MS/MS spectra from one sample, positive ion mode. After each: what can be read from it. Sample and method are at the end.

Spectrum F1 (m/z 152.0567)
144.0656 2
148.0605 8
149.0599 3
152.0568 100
Ion formula C5H6N5O+; adduct and structure open. This scan alone may not settle the call.

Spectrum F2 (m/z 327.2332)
81.0708 15 C6H9+
107.0863 15 C8H11+
111.0813 13 C7H11O+
147.1175 11 C11H15+
155.0862 35 C12H11+
157.1019 76 C12H13+
159.1176 14 C12H15+
171.1179 11 C13H15+
181.1017 15 C14H13+
183.1179 18 C14H15+
185.1330 14 C14H17+
195.1178 26 C15H15+
197.1332 10 C15H17+
207.1177 13
209.1335 27 C16H17+
235.1488 12
249.1648 14 C19H21+
251.1805 29 C19H23+
269.1907 23 C19H25O+
291.2117 40 C22H27+
309.2230 100 C22H29O+
327.2329 83 precursor
Best ion formula, uncertain: C22H31O2+.

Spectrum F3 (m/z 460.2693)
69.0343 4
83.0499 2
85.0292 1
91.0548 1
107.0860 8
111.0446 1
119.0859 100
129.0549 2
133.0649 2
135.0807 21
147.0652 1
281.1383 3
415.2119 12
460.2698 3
Losses from the precursor: C2H7N to 415.2119. Formula candidates: C26H38NO6+ (score 0.89, explains 82%). If C26H38NO6+: fragment formulas: 415.2119 C24H31O6+, 135.0807 C9H11O+, 119.0859 C9H11+, 107.0860 C8H11+, 69.0343 C4H5O+.

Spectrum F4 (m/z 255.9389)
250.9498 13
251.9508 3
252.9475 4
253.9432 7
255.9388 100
Reads as inorganic or metal-containing ion.

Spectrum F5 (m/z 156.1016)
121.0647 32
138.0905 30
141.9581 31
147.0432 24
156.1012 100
Ion formula C8H14NO2+; adduct and structure open. This scan alone may not settle the call.

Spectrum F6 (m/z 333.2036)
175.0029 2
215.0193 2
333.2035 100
Ion formula C18H30NaO4+; adduct and structure open. Another ion of the same compound would help confirm this.

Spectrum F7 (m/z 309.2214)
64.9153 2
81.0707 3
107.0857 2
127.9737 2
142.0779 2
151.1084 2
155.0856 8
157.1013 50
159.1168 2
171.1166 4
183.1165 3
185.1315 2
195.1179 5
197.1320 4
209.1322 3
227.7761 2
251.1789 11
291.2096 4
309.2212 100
Formula candidates: C22H29O+ (score 0.97, explains 40%). If C22H29O+: main product ions: 209.1322 C16H17+, 195.1179 C15H15+, 183.1165 C14H15+, 171.1166 C13H15+, 159.1168 C12H15+, 157.1013 C12H13+, 155.0856 C12H11+, 107.0857 C8H11+, 81.0707 C6H9+.

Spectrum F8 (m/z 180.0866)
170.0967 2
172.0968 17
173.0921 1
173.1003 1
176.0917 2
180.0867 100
Best ion formula, uncertain: C6H14NO5+.

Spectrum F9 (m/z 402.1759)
152.9490 19
154.9361 16
177.0549 100 C10H9O3+
195.0651 85 C10H11O4+
215.8115 19
Likely formula C18H24O9 ([M+NH4]+, ion C18H28NO9+).
Possible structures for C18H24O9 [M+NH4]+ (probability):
0.12 CC(O)CC(=O)OC(C)Cc1cc(O)cc(O)c1C(=O)OC(C)CC(=O)O
0.07 CCOC1OC(CO)C(OC(=O)C=Cc2ccc(O)c(OC)c2)C(O)C1O
0.81 something else

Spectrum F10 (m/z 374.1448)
85.0291 2
117.0339 2
145.0285 22 C9H5O2+
149.0597 1
177.0547 100 C10H9O3+
180.0871 1
195.0653 63 C10H11O4+
Tentatively COc1cc(C=CC(=O)O)ccc1OC1OC(CO)C(O)C(O)C1O or a related isomer (C16H20O9, [M+NH4]+). Likely class: Organooxygen compounds.
Possible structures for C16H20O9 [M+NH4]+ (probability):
0.61 COc1cc(C=CC(=O)O)ccc1OC1OC(CO)C(O)C(O)C1O
0.12 Feruloyl Hexoside, COc1cc(C=CC(=O)OC2OC(CO)C(O)C(O)C2O)ccc1O
0.27 something else

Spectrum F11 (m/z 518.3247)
60.0816 4 C3H10N+
86.0970 18 C5H12N+
104.1073 2
125.0000 10 C2H6O4P+
184.0733 100 C5H15NO4P+
500.3128 1
518.3236 6 precursor
Likely formula C26H48NO7P ([M+H]+, ion C26H49NO7P+). Likely class: Glycerophospholipids.

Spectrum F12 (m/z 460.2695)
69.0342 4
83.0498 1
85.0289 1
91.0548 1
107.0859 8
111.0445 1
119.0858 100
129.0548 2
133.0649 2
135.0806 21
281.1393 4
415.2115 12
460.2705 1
Formula candidates: C26H38NO6+ (score 0.87, explains 83%). If C26H38NO6+: assigned ions: 135.0806 C9H11O+, 119.0858 C9H11+, 107.0859 C8H11+.

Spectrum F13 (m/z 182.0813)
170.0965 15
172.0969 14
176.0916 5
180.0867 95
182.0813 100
Best ion formula, uncertain: C9H12NO3+. Much of the strong signal is not assigned to this ion.

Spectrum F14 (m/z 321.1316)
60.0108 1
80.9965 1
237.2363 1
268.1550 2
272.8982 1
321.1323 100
Ion formula C15H22NaO6+; adduct and structure open. Another ion of the same compound would help confirm this.

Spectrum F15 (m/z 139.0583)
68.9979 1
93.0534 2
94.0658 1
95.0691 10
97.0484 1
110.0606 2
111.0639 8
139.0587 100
Ion formula C7H8NO2+; adduct and structure open. What was isolated is the M+1 isotope of that ion.

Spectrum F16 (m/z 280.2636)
55.0550 24 C4H7+
57.0706 18 C4H9+
67.0549 47 C5H7+
69.0706 60 C5H9+
81.0706 89 C6H9+
83.0861 54 C6H11+
91.0545 16 C7H7+
93.0703 27 C7H9+
95.0860 100 C7H11+
97.1018 31 C7H13+
100.0764 17 C5H10NO+
107.0858 17 C8H11+
109.1015 56 C8H13+
114.0916 25 C6H12NO+
119.0855 16 C9H11+
121.1012 30 C9H13+
123.1165 26 C9H15+
133.1013 28 C10H13+
147.1168 27 C11H15+
245.2265 89 C18H29+
263.2372 78 C18H31O+
280.2633 79 precursor
Tentatively the lipid FA 18:2 amide (C18H33NO, [M+H]+).

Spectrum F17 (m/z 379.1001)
72.9164 1
185.0423 26 C6H10NaO5+
217.0474 76 C10H10NaO4+
379.1004 100 precursor
Likely formula C16H20O9 ([M+Na]+, ion C16H20NaO9+).
Possible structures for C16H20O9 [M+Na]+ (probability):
0.35 Feruloyl Hexoside, COc1cc(C=CC(=O)OC2OC(CO)C(O)C(O)C2O)ccc1O
0.11 Gentiopicroside, C=CC1C2=CCOC(=O)C2=COC1OC1OC(CO)C(O)C(O)C1O
0.54 something else

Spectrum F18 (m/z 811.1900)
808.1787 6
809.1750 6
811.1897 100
Best ion formula, uncertain: C33H40NaO22+. This scan alone may not settle the call.

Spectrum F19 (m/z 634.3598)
67.0550 10 C5H7+
69.0342 2
95.0497 6 C6H7O+
95.0859 2
107.0858 3
123.0444 3
145.1013 2
155.0857 2
171.0805 28 C12H11O+
173.0959 3
183.0806 14 C13H11O+
197.0962 9 C14H13O+
209.0962 3
211.1119 3
223.1121 3
265.1586 14 C19H21O+
267.1743 7 C19H23O+
347.2364 3
373.2532 2
401.2477 6
419.2577 7
437.2689 100 C28H37O4+
Best ion formula, uncertain: C34H52NO10+.
Possible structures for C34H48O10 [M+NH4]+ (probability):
0.13 CC1=C(COC2OC(CO)C(O)C(O)C2O)C(=O)OC(C(C)C2CCC3C4C(O)C=C5CC=CC(=O)C5(C)C4CCC23C)C1
0.87 something else

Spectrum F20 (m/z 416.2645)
58.0170 3
91.0818 3
95.0860 7 C7H11+
107.0860 10 C8H11+
109.1018 5 C8H13+
121.1013 7 C9H13+
125.0966 3
126.9960 3
133.1016 7 C10H13+
135.0810 4 C9H11O+
147.1168 8 C11H15+
149.1330 8 C11H17+
151.1118 20 C10H15O+
163.1481 8 C12H19+
173.1329 4 C13H17+
181.2356 3
191.1431 56 C13H19O+
209.1537 100 C13H21O2+
371.2065 4 C19H31O7+
Likely formula C21H34O7 ([M+NH4]+, ion C21H38NO7+).

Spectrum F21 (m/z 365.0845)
185.0422 26 C6H10NaO5+
203.0319 5 C9H8NaO4+
203.0524 2 C6H12NaO6+
365.0843 100 precursor
Likely Caffeic acid hexoside, O=C(C=Cc1ccc(O)c(O)c1)OC1OC(CO)C(O)C(O)C1O or a close isomer (C15H18O9, [M+Na]+).
Possible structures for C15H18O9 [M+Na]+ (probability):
0.32 Caffeic acid hexoside, O=C(C=Cc1ccc(O)c(O)c1)OC1OC(CO)C(O)C(O)C1O
0.06 Glucocaffeic acid, O=C(O)C=Cc1ccc(OC2OC(CO)C(O)C(O)C2O)c(O)c1
0.05 Caffeic acid 3-glucoside, O=C(O)C=Cc1ccc(O)c(OC2OC(CO)C(O)C(O)C2O)c1
0.04 O=C(O)C(=Cc1ccc(O)cc1)OC1OC(CO)C(O)C(O)C1O
0.53 something else

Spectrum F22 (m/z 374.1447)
54.0601 2
163.0389 4
177.0546 100 C10H9O3+
195.0652 45 C10H11O4+
318.3881 2
Tentatively Feruloyl Hexoside, COc1cc(C=CC(=O)OC2OC(CO)C(O)C(O)C2O)ccc1O or a related isomer (C16H20O9, [M+NH4]+).
Possible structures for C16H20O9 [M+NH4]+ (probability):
0.65 Feruloyl Hexoside, COc1cc(C=CC(=O)OC2OC(CO)C(O)C(O)C2O)ccc1O
0.11 1-O-2'-Hydroxy-4'-methoxycinnamoyl-b-glucose, COc1ccc(C=CC(=O)OC2OC(CO)C(O)C(O)C2O)c(O)c1
0.24 something else
